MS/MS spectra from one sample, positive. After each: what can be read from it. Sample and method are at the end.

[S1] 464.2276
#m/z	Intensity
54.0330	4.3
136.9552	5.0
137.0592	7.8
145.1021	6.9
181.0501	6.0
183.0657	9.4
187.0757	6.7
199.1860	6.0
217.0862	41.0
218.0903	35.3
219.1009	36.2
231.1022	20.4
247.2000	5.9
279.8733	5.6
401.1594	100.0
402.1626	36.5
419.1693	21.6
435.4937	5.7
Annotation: Neutral losses: C2H7N to 419.1693. By mass alone: 145.1021 C11H13+. Retention 180 s.

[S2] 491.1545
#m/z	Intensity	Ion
132.0573	44.2	C9H8O+•
133.0642	25.9	C9H9O+
149.0599	22.2	C9H9O2+
160.0516	24.2	C10H8O2+•
161.0599	100.0	C10H9O2+
162.0643	24.8
167.0705	23.8	C9H11O3+
177.0543	30.5	C10H9O3+
179.0701	39.0	C10H11O3+
180.0783	56.7	C10H12O3+•
182.0941	27.0	C10H14O3+•
191.0704	42.0	C11H11O3+
192.0783	81.5	C11H12O3+•
193.0850	22.2	C11H13O3+
207.0291	53.6	C10H7O5+
209.0810	25.7	C11H13O4+
210.0887	29.5	C11H14O4+•
221.0448	31.3	C11H9O5+
263.0548	25.8	C13H11O6+
355.0446	39.3
367.0815	83.5
417.1185	77.8	C21H21O9+
Annotation: Best ion formula, uncertain: C24H27O11+. Retention 183 s.

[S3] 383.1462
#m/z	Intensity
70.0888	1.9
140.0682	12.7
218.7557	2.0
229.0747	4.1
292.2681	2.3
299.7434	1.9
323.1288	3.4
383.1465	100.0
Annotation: Best ion formula, uncertain: C20H24NaO6+. A better scan would help confirm this. Retention 180 s.

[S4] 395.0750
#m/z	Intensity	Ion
123.0440	86.3	C7H7O2+
124.0475	4.4
140.0681	25.5
147.0439	22.8	C9H7O2+
165.0554	4.9	C9H9O3+
231.0286	5.9	C12H7O5+
243.0288	100.0	C13H7O5+
244.0341	20.8
245.0446	58.8	C13H9O5+
246.0476	4.1
255.0295	6.7
273.0389	17.2	C14H9O6+
355.0445	5.2	C18H11O8+
367.0380	74.4
368.0416	12.3
370.0271	5.7
385.0489	94.2
386.0512	17.5
395.0753	5.7	C21H15O8+ (precursor)
Annotation: Likely formula C21H14O8 ([M+H]+, ion C21H15O8+). Retention 183 s.
Candidates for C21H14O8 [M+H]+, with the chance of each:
- O=C1c2c(O)cc3oc4cc(O)c(O)cc4c3c2OC1Cc1ccc(O)c(O)c1, p=6%
- O=C1c2c(cc3oc4cc(O)c(O)cc4c3c2O)OC1Cc1ccc(O)c(O)c1, p=4%
- other, p=90%

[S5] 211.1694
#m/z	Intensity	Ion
67.0546	7.3	C5H7+
71.0495	48.4	C4H7O+
81.0700	14.7	C6H9+
87.0808	7.3	C5H11O+
93.0699	10.4	C7H9+
95.0856	16.0	C7H11+
99.0806	7.8	C6H11O+
105.0700	45.5	C8H9+
107.0856	100.0	C8H11+
108.0889	9.5
109.1013	11.0	C8H13+
119.0855	17.3
123.1169	9.2	C9H15+
125.0963	7.5	C8H13O+
133.1013	24.0	C10H13+
135.1169	31.1	C10H15+
152.0069	13.0
168.0769	11.0
175.1482	43.9	C13H19+
176.1518	8.8
193.1232	8.3
193.1588	30.1	C13H21O+
Annotation: Likely formula C13H22O2 ([M+H]+, ion C13H23O2+). Retention 177 s.
Candidates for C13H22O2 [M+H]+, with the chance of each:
- CC(=O)CCC=C(C)CCC(=O)C(C)C (in silico), p=9%
- C=C1CCC(O)C(C)(C)C1CCC(C)=O, p=7%
- 4-(4-hydroxy-2,6,6-trimethylcyclohexen-1-yl)butan-2-one, CC(=O)CCC1=C(C)CC(O)CC1(C)C, p=4%
- other, p=80%

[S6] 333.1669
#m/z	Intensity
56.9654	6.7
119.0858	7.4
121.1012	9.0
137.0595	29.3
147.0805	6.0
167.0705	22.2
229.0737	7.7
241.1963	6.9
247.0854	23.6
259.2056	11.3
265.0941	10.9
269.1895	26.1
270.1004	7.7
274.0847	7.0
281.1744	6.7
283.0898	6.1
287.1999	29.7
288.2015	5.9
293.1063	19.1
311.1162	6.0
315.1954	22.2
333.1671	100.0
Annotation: Best ion formula, uncertain: C17H26NaO5+. Retention 190 s.

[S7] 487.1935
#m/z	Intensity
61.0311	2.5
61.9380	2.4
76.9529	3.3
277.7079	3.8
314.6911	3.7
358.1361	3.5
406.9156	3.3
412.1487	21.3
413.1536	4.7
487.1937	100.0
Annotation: [M+Na]+ of C24H32O9; best candidate, uncertain: COc1cc(C2Oc3c(OC)cc(CCCO)cc3C2CO)cc(OC)c1OC(CO)CO. Retention 171 s.

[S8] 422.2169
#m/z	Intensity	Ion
107.0492	7.9	C7H7O+
125.0598	6.5	C7H9O2+
137.0594	21.0	C8H9O2+
149.0598	16.2	C9H9O2+
151.0392	59.7	C8H7O3+
153.0543	17.2	C8H9O3+
161.0597	14.9	C10H9O2+
163.0754	100.0	C10H11O2+
164.0788	18.5
165.0544	7.9	C9H9O3+
167.0697	7.3	C9H11O3+
175.0754	7.1	C11H11O2+
178.0625	24.4	C10H10O3+•
179.0704	13.7	C10H11O3+
181.0860	65.0	C10H13O3+
189.0909	13.8	C12H13O2+
195.0650	23.2	C10H11O4+
196.0728	18.8	C10H12O4+•
207.1017	22.5	C12H15O3+
329.1367	17.3	C19H21O5+
374.0948	6.7
377.1601	25.5	C20H25O7+
Annotation: Likely formula C22H28O7 ([M+NH4]+, ion C22H32NO7+). Retention 173 s.

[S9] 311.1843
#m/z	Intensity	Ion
67.0546	28.2	C5H7+
81.0702	45.8	C6H9+
91.0544	88.4	C7H7+
93.0700	21.3	C7H9+
95.0856	51.1	C7H11+
105.0698	39.4	C8H9+
107.0854	19.5	C8H11+
108.0445	46.2
109.1012	25.6	C8H13+
121.1011	24.9	C9H13+
123.0805	23.9	C8H11O+
125.0962	45.6	C8H13O+
129.0699	26.6	C10H9+
141.0699	40.0	C11H9+
156.0114	100.0
156.0768	98.9
159.1018	21.1	C8H15O3+
221.1328	20.6	C17H17+
245.1042	28.8
257.1536	26.0	C17H21O2+
275.2004	26.3
311.1822	32.6	C17H27O5+ (precursor)
Annotation: Best ion formula, uncertain: C17H27O5+. This ion alone may not settle the call. Retention 190 s.

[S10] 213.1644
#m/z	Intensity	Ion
67.0546	9.5	C5H7+
69.0702	11.0	C5H9+
71.0495	8.4
81.0700	22.2	C6H9+
88.0757	23.3
93.0700	21.4	C7H9+
95.0855	19.9	C7H11+
97.0649	25.0
107.0854	20.0	C8H11+
111.0804	9.7
121.1013	8.8	C9H13+
123.0804	20.2
135.1170	37.5	C10H15+
149.1321	8.3	C11H17+
153.1275	23.1
157.1015	35.1	C12H13+
159.1172	9.2	C12H15+
171.1165	8.7	C13H15+
177.1275	30.0
184.0938	8.9
195.1369	19.4
213.1634	100.0	C16H21+ (precursor)
Annotation: Best ion formula, uncertain: C16H21+. The call may need more than this one scan. Retention 189 s.

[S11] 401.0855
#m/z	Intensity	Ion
119.0492	9.4	C8H7O+
134.9890	5.0
135.0441	26.2	C8H7O2+
137.0600	8.2	C8H9O2+
147.0450	6.3	C9H7O2+
149.0595	8.7	C9H9O2+
150.0672	9.5
161.0232	5.4	C9H5O3+
163.0392	100.0	C9H7O3+
164.0450	6.9
175.0393	21.4	C10H7O3+
176.0462	27.2	C10H8O3+•
177.0547	60.3	C10H9O3+
191.0337	43.0	C10H7O4+
192.0413	20.8	C10H8O4+•
193.0498	94.2	C10H9O4+
194.0527	11.2
207.0290	19.7	C10H7O5+
209.0448	33.9	C10H9O5+
383.0745	41.4	C20H15O8+
384.0751	9.6
401.0853	22.6	C20H17O9+ (precursor)
Annotation: Likely formula C20H16O9 ([M+H]+, ion C20H17O9+). Retention 182 s.

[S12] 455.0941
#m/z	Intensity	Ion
102.0916	2.4
105.0699	2.4	C8H9+
173.1344	2.7
192.0396	2.9
217.0474	26.3	C10H10NaO4+
217.0810	2.8
229.0112	2.6	C10H6NaO5+
230.0184	39.9	C10H7NaO5+•
231.0253	15.4	C10H8NaO5+
231.0624	25.0	C11H12NaO4+
248.0652	11.1	C11H13NaO5+•
330.8803	2.8
354.8947	2.6
372.1864	2.5
425.0840	17.0	C20H18NaO9+
455.0948	100.0	C21H20NaO10+ (precursor)
Annotation: Best ion formula, uncertain: C21H20NaO10+. Retention 175 s.

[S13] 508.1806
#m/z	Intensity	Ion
132.0570	17.5	C9H8O+•
137.0594	34.2	C8H9O2+
151.0755	11.1	C9H11O2+
161.0596	62.4	C10H9O2+
179.0703	19.2	C10H11O3+
180.0779	25.9	C10H12O3+•
181.0858	10.6	C10H13O3+
182.0940	9.2
189.0909	21.1	C12H13O2+
191.0701	18.7	C11H11O3+
192.0775	43.9	C11H12O3+•
193.0848	8.7	C11H13O3+
207.0287	25.9	C10H7O5+
207.1017	8.9	C12H15O3+
210.0884	11.0	C11H14O4+•
233.0443	9.0	C12H9O5+
263.0547	26.6	C13H11O6+
367.0824	45.1
387.1063	20.2	C20H19O8+
417.1187	100.0	C21H21O9+
418.1205	28.9
491.1564	9.8	C24H27O11+
Annotation: Best ion formula, uncertain: C24H30NO11+. This ion alone may not settle the call. Retention 183 s.

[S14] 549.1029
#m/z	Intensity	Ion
119.0495	4.9	C8H7O+
130.0416	18.9	C9H6O+•
131.0493	61.0	C9H7O+
132.0570	5.1
133.0651	5.2	C9H9O+
137.0593	18.8	C8H9O2+
147.0443	8.4	C9H7O2+
150.0674	27.3	C9H10O2+•
161.0598	8.1	C10H9O2+
162.0677	100.0	C10H10O2+•
163.0747	30.9	C10H11O2+
180.0794	5.7
269.0426	5.5
297.0383	21.0	C16H9O6+
299.0183	6.4
325.0344	25.2	C17H9O7+
341.0291	24.3	C17H9O8+
369.0236	32.9
370.0300	6.1
428.0916	5.0
499.0637	9.2	C27H15O10+
549.1023	26.7	C28H21O12+ (precursor)
Annotation: Best ion formula, uncertain: C28H21O12+. Retention 181 s.

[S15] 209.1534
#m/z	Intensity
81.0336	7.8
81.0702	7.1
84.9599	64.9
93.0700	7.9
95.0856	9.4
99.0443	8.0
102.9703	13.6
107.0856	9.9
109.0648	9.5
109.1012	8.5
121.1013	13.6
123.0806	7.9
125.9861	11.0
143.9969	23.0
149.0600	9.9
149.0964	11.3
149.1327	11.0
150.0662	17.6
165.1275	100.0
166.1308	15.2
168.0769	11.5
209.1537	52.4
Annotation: Ion formula C13H21O2+; adduct and structure open. Retention 185 s.

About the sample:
Sample origin: Mus musculus
Instrument: Q Exactive
Study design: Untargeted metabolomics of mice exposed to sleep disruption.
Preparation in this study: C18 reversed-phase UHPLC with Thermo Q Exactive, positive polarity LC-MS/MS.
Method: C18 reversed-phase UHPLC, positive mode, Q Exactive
Treatment: sleep disruption (group not specified)
Strain: C57BL/6N
Data set: ONR MouseStudy
